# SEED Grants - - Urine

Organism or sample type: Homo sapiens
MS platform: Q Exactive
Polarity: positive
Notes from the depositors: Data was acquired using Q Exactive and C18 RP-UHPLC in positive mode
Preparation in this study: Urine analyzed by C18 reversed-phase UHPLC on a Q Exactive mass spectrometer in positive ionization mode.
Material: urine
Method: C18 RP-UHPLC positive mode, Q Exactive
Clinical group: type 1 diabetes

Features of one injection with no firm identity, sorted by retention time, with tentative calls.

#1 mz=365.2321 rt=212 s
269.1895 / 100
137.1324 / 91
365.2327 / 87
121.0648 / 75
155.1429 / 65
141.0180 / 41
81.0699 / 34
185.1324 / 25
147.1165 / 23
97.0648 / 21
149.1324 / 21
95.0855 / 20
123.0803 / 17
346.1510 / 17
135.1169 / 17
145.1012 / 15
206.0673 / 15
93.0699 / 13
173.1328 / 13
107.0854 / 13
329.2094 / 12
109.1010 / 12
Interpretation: Assigned ions: 269.1895 C19H25O+, 155.1429 C10H19O+, 141.0180 C6H5O4+, 137.1324 C10H17+, 121.0648 C8H9O+, 81.0699 C6H9+. C21H33O5+; most likely C21H32O5 as [M+H]+. No structure assigned. Confidence 0.76.
Candidates for C21H32O5 [M+H]+, with the chance of each: Tetrahydrocortisone, CC12CCC(O)CC1CCC1C2C(=O)CC2(C)C1CCC2(O)C(=O)CO (22%); other (78%)

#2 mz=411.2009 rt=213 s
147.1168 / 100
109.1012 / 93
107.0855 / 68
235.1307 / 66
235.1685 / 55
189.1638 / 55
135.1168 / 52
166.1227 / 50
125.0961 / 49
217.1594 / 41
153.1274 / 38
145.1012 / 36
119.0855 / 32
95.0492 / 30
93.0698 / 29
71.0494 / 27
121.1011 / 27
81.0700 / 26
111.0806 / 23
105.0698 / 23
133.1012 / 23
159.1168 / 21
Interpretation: Neutral losses: C6H8O6 to 235.1685. Fragment formulas: 147.1168 C11H15+, 109.1012 C8H13+, 107.0855 C8H11+. Best ion formula, uncertain: C21H31O8+. Confidence 0.56.

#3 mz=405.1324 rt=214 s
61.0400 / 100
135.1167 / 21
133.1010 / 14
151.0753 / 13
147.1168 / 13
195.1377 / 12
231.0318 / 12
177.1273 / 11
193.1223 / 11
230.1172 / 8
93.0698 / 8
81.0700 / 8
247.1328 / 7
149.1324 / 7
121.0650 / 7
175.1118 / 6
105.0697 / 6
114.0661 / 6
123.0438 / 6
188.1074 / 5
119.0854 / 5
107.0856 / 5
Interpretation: Small ions: 147.1168 C11H15+, 135.1167 C10H15+, 133.1010 C10H13+, 93.0698 C7H9+, 81.0700 C6H9+. Candidate ion formulas, none certain: C16H25N2O8S+ 0.19. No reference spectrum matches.
